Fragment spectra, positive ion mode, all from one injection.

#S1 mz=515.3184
WEAK, 0-10% | 108.081 [C7H10N+]; 110.072 [C5H8N3+]; 120.081 [C8H10N+]; 126.092 [C7H12NO+]; 128.107 [C7H14NO+]; 129.103; 133.076 [C8H9N2+]; 150.103 [C8H12N3+]; 166.086 [C9H12NO2+]; 167.129 [C8H15N4+]; 168.113 [C8H14N3O+]; 170.082 [C8H12NO3+]; 187.108 [C8H15N2O3+]; 201.123 [C9H17N2O3+]; 211.119 [C9H15N4O2+]; 212.092 [C10H14NO4+]; 212.103 [C9H14N3O3+]; 213.087 [C9H13N2O4+]; 229.130 [C9H17N4O3+]; 230.114 [C9H16N3O4+]; 263.187 [C14H23N4O+]; 269.186 [C14H25N2O3+]; 326.172 [C15H24N3O5+]; 343.198 [C15H27N4O5+]; 360.145; 367.271; 409.293; 435.308; 443.299 [C20H39N6O5+ loss of C3H4O2]; 453.319 [C22H41N6O4+ loss of CH2O3]; 471.330 [C22H43N6O5+ loss of CO2]; 472.333; 481.266; 497.309 [C23H41N6O6+ loss of H2O]
STRONG, 10-100% | 427.303 [C20H39N6O4+ loss of C3H4O3]; 515.319 [C23H43N6O7+ (precursor)]
Result: Best ion formula, uncertain: C23H43N6O7+. This ion alone may not settle the call. Retention 2.8 min.

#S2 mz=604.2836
WEAK, 0-10% | 102.055; 110.071 [C5H8N3+]; 116.071; 120.081 [C8H10N+]; 129.102; 130.050 [C5H8NO3+]; 132.102 [C6H14NO2+]; 161.129 [C7H17N2O2+]; 165.102; 171.077; 202.127; 244.082 [C10H14NO6+]; 244.138; 247.129; 285.145 [C13H21N2O5+]; 294.145; 340.151; 360.213 [C16H30N3O6+]; 362.248; 401.240; 409.173; 443.251; 455.177 [C19H27N4O9+]
STRONG, 10-100% | 183.113 [C9H15N2O2+]; 199.072 [C8H11N2O4+]; 201.124 [C9H17N2O3+]; 217.082 [C8H13N2O5+]; 229.119 [C10H17N2O4+]; 243.134 [C11H19N2O4+]; 245.077 [C9H13N2O6+]; 313.140 [C14H21N2O6+]; 360.105 [C13H18N3O9+]; 361.245 [C16H33N4O5+]; 427.183; 445.194 [C18H29N4O9+]; 473.188 [C19H29N4O10+]
Result: Likely formula C25H41N5O12 ([M+H]+, ion C25H42N5O12+). A better scan would help confirm this. Retention 2.9 min.

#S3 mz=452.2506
WEAK, 0-10% | 112.112; 120.081; 129.102; 136.087 [C7H10N3+]; 164.082 [C8H10N3O+]; 169.134; 178.134; 182.093; 190.134; 204.150; 221.177; 231.161; 235.128; 250.175; 251.150; 269.161 [C12H21N4O3+]; 278.170; 296.181; 337.223; 347.208 [C18H27N4O3+]; 390.251; 409.264
STRONG, 10-100% | 110.071 [C5H8N3+]; 234.124 [C12H16N3O2+]; 249.171 [C13H21N4O+]; 277.166 [C14H21N4O2+]; 295.177 [C14H23N4O3+]; 408.261 [C20H34N5O4+ loss of CO2]
Result: Best ion formula, uncertain: C21H34N5O6+. Retention 2.9 min.

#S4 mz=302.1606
WEAK, 0-10% | 100.039; 102.092 [C5H12NO+]; 103.039; 115.039; 116.071; 120.081; 128.107; 129.102; 132.102; 138.055; 138.091; 143.070 [C7H11O3+]; 144.102 [C7H14NO2+]; 154.086; 158.118; 161.129; 165.103; 171.065 [C8H11O4+]; 183.121; 189.076; 202.127; 210.113 [C11H16NO3+ loss of C3H8O3]; 238.108; 243.134; 244.138; 255.135; 256.119; 256.155; 257.129; 259.072; 261.124
STRONG, 10-100% | 114.055 [C5H8NO2+]; 182.118 [C10H16NO2+]; 201.124; 228.123 [C11H18NO4+ loss of C3H6O2]; 302.160 [C14H24NO6+ (precursor)]
Result: Composition C14H24NO6+; not identified further. A better scan would help confirm this. Retention 2.9 min.

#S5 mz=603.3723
WEAK, 0-10% | 100.039; 102.091; 129.102; 144.102 [C7H14NO2+]; 154.086; 161.129 [C7H17N2O2+]; 165.103 [C9H13N2O+]; 183.113; 199.072; 202.127; 217.082; 229.119; 244.082; 244.138; 245.077; 247.129; 283.129; 313.140; 357.166; 360.104 [C13H18N3O9+]; 362.248; 401.240 [C18H33N4O6+]; 427.184; 443.251 [C20H35N4O7+]; 445.194; 473.189; 603.373 [C27H51N6O9+ (precursor)]
STRONG, 10-100% | 201.124 [C9H17N2O3+]; 243.134 [C11H19N2O4+]; 361.245 [C16H33N4O5+]
Result: Likely CC(=O)NCCCCCN(O)C(=O)CCC(=O)NCCCCCN(O)C(=O)CCC(=O)NCCCCCN(O)C(C)=O or a close isomer (C27H50N6O9, [M+H]+). Class: Fatty Acyls. Retention 2.9 min.
Candidates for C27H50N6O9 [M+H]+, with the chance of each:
- 0.19 CC(=O)NCCCCCN(O)C(=O)CCC(=O)NCCCCCN(O)C(=O)CCC(=O)NCCCCCN(O)C(C)=O
- 0.81 not listed

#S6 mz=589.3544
WEAK, 0-10% | 102.055 [C4H8NO2+]; 108.081 [C7H10N+]; 110.072 [C5H8N3+]; 116.071 [C5H10NO2+]; 120.081 [C8H10N+]; 129.102; 132.102 [C6H14NO2+]; 133.076 [C8H9N2+]; 201.123 [C9H17N2O3+]; 211.119 [C9H15N4O2+]; 212.103 [C9H14N3O3+]; 229.155 [C11H21N2O3+]; 242.130 [C14H16N3O+]; 243.133; 253.166; 259.156 [C14H19N4O+]; 259.176 [C11H23N4O3+]; 263.187 [C14H23N4O+]; 286.140 [C12H20N3O5+]; 304.150 [C12H22N3O6+]; 364.185; 365.189; 409.292; 417.234 [C18H33N4O7+]; 527.327; 527.355 [C25H47N6O6+ loss of CH2O3]; 544.397; 545.363; 571.342
STRONG, 10-100% | 150.103 [C8H12N3+]; 167.129 [C8H15N4+]; 242.150 [C11H20N3O3+]; 303.167 [C12H23N4O5+]; 435.308; 497.310 [C23H41N6O6+ loss of C3H8O3]; 589.355 [C26H49N6O9+ (precursor)]
Result: Likely formula C26H48N6O9 ([M+H]+, ion C26H49N6O9+). A better scan would help confirm this. Retention 2.8 min.
Candidates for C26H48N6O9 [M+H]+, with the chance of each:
- 0.11 CC(=O)N(O)CCCCCNC(=O)CCC(=O)N(O)CCCCCNC(=O)CCC(=O)N(O)CCCCCNC=O
- 0.03 CC(=O)NCCCCN(O)C(=O)CCC(=O)NCCCCCN(O)C(=O)CCC(=O)NCCCCCN(O)C(C)=O (in silico)
- 0.86 not listed

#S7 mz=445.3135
WEAK, 0-10% | 100.076; 141.114 [C6H13N4+]; 142.098 [C6H12N3O+]; 195.149; 212.176 [C11H22N3O+]; 237.171; 269.186 [C14H25N2O3+]; 368.274; 445.314 [C20H41N6O5+ (precursor)]
STRONG, 10-100% | 367.271 [C19H35N4O3+ loss of CH6N2O2]; 409.293 [C20H37N6O3+ loss of 2 H2O]; 410.296; 427.303 [C20H39N6O4+ loss of H2O]; 428.306
Result: Best ion formula, uncertain: C20H41N6O5+. This ion alone may not settle the call. Retention 2.7 min.

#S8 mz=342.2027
WEAK, 0-10% | 118.086 [C5H12NO2+]; 128.107; 133.105; 138.091; 155.118; 184.116; 197.129 [C10H17N2O2+]; 211.108 [C10H15N2O3+]; 211.144 [C11H19N2O2+]; 228.121; 231.171; 245.186
STRONG, 10-100% | 132.102 [C6H14NO2+]; 183.113 [C9H15N2O2+]; 183.149 [C10H19N2O+]
Result: Likely formula C16H27N3O5 ([M+H]+, ion C16H28N3O5+). Retention 2.8 min.

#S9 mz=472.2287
WEAK, 0-10% | 110.071; 116.071; 120.081; 129.102; 148.060; 166.087; 171.077; 175.119; 183.149; 211.145; 212.176; 213.095; 217.101; 229.155 [C11H21N2O3+]; 243.134; 253.166; 271.177; 279.183; 283.202; 302.171 [C13H24N3O5+]; 307.166; 314.219; 315.223; 325.176 [C16H25N2O5+]; 381.287; 428.307; 454.219
STRONG, 10-100% | 184.097 [C9H14NO3+]; 212.092 [C10H14NO4+]; 423.308; 427.303; 441.319
Result: Likely formula C21H33N3O9 ([M+H]+, ion C21H34N3O9+). Retention 2.9 min.

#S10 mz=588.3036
WEAK, 0-10% | 102.055; 110.072; 129.102; 167.090; 170.137; 181.097 [C9H13N2O2+]; 198.132; 199.108; 210.096; 217.134; 227.103; 229.118 [C10H17N2O4+]; 229.155; 242.129; 259.156; 263.088; 264.143; 298.177 [C14H24N3O4+]; 308.161 [C15H22N3O4+]; 308.195; 327.175; 356.161; 374.172 [C19H24N3O5+]; 392.182 [C19H26N3O6+]; 423.224; 527.334; 544.399; 545.355; 588.303 [C29H42N5O8+ (precursor)]
STRONG, 10-100% | 120.081 [C8H10N+]; 166.087 [C9H12NO2+]; 169.134 [C9H17N2O+]; 197.129 [C10H17N2O2+]; 209.092 [C10H13N2O3+]; 263.139 [C14H19N2O3+]; 326.172 [C15H24N3O5+]
Result: Likely CC(C)C(NC(=O)C1CCCN1)C(=O)NC(CCC(=O)O)C(=O)N1CCCC1C(=O)NC(Cc1ccccc1)C(=O)O or a close isomer (C29H41N5O8, [M+H]+). Retention 2.9 min.
Candidates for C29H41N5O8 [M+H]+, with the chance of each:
- 0.80 CC(C)C(NC(=O)C1CCCN1)C(=O)NC(CCC(=O)O)C(=O)N1CCCC1C(=O)NC(Cc1ccccc1)C(=O)O
- 0.20 not listed

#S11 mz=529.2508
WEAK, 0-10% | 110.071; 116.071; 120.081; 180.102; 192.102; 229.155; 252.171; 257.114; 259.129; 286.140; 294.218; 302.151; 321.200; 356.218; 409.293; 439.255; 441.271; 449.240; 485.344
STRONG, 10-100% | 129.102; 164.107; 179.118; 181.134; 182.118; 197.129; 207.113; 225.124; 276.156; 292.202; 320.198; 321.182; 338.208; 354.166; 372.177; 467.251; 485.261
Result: Tentative formulas, best first: C23H37N4O10+ (score 0.13, explains 100%). Precursor loses CO2 to 485.261. Low-mass fragments fit 164.107 C10H14NO+, 120.081 C8H10N+, 116.071 C5H10NO2+, 110.071 C5H8N3+. Retention 2.8 min.

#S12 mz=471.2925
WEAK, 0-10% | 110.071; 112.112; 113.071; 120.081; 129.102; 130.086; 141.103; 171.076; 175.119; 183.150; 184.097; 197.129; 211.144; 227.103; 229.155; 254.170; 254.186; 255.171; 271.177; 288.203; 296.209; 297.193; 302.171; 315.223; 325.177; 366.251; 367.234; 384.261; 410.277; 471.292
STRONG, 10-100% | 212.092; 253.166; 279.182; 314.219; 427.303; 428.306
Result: Precursor loses CO2 to 427.303. Retention 2.8 min.

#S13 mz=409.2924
WEAK, 0-10% | 110.071 [C5H8N3+]; 116.071 [C5H10NO2+]; 128.107 [C7H14NO+]; 129.102; 130.086 [C6H12NO2+]; 132.102 [C6H14NO2+]; 141.114 [C6H13N4+]; 148.061; 156.102 [C8H14NO2+]; 166.087 [C9H12NO2+]; 195.149 [C11H19N2O+]; 198.076; 206.081 [C11H12NO3+]; 216.102 [C13H14NO2+]; 216.143; 226.071; 234.113 [C13H16NO3+]; 234.124 [C12H16N3O2+]; 243.134; 244.082; 244.138; 249.171 [C13H21N4O+]; 262.108; 269.186 [C14H25N2O3+]; 277.119; 278.122; 292.129; 327.119; 363.175; 368.275; 391.060
STRONG, 10-100% | 120.081 [C8H10N+]; 212.176 [C11H22N3O+]; 215.139 [C10H19N2O3+]; 367.271 [C19H35N4O3+ loss of CH2N2]; 409.293 [C20H37N6O3+ (precursor)]
Result: Composition C20H37N6O3+; not identified further. A better scan would help confirm this. Retention 2.8 min.
Candidates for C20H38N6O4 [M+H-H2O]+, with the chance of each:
- 0.23 leupeptin, CC(=O)NC(CC(C)C)C(=O)NC(CC(C)C)C(=O)NC(C=O)CCCNC(=N)N
- 0.77 not listed

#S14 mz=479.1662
STRONG, 10-100% | 110.072; 120.081 [C8H10N+]; 129.102; 190.086 [C11H12NO2+]; 194.093; 211.119; 228.102 [C14H14NO2+]; 235.119; 256.097 [C15H14NO3+]; 270.113 [C16H16NO3+]; 273.123 [C15H17N2O3+]; 274.108 [C15H16NO4+]; 286.108 [C16H16NO4+]; 301.118 [C16H17N2O4+]; 302.103 [C16H16NO5+]; 303.106; 304.118 [C16H18NO5+]; 315.134 [C17H19N2O4+]; 316.119 [C17H18NO5+]; 319.129 [C16H19N2O5+]; 324.204; 332.113 [C17H18NO6+]; 333.145 [C17H21N2O5+]; 334.188; 366.214; 368.128; 369.146 [C20H21N2O5+]; 387.155 [C20H23N2O6+ loss of C2H4O4]; 396.121; 414.133; 415.151 [C21H23N2O7+ loss of CH2O2 + H2O]; 416.154; 432.214; 433.161 [C21H25N2O8+ loss of CH2O2]; 433.216; 433.294
Result: Likely formula C22H26N2O10 ([M+H]+, ion C22H27N2O10+). A better scan would help confirm this. Retention 2.8 min.

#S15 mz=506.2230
WEAK, 0-10% | 116.071 [C5H10NO2+]; 150.092 [C9H12NO+]; 175.119 [C6H15N4O2+]; 239.103 [C11H15N2O4+]; 245.129 [C14H17N2O2+]; 280.174; 289.155 [C16H21N2O3+]; 308.169; 323.160 [C16H23N2O5+]; 331.141 [C16H19N4O4+]; 331.177 [C17H23N4O3+]; 347.171; 359.161 [C19H23N2O5+]; 364.199; 392.195; 418.246 [C21H32N5O4+ loss of C2O4]; 421.252; 444.224 [C22H30N5O5+ loss of CH2O3]; 462.290; 463.239
STRONG, 10-100% | 110.071 [C5H8N3+]; 120.081 [C8H10N+]; 129.102; 156.077 [C6H10N3O2+]; 166.087 [C9H12NO2+]; 194.082 [C10H12NO3+]; 210.077 [C10H12NO4+]; 212.093; 213.124 [C10H17N2O3+]; 232.108 [C12H14N3O2+]; 263.139 [C14H19N2O3+]; 279.171 [C15H23N2O3+]; 307.166 [C16H23N2O4+]; 461.287; 462.235 [C22H32N5O6+ loss of CO2]; 506.225 [C23H32N5O8+ (precursor)]
Result: Best ion formula, uncertain: C23H32N5O8+. A better scan would help confirm this. Retention 2.8 min.

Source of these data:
Sample origin: Streptomyces sp. BK038
MS platform: Q Exactive
Method: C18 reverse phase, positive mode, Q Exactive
Material: culture supernatant
Strain: Streptomyces sp. BK038
Medium: R2A
Extract: methanol-water (1:1)
Project: Populus trees 153 microbial isolates
Keywords: Populus tree, Plant-microbiome
MassIVE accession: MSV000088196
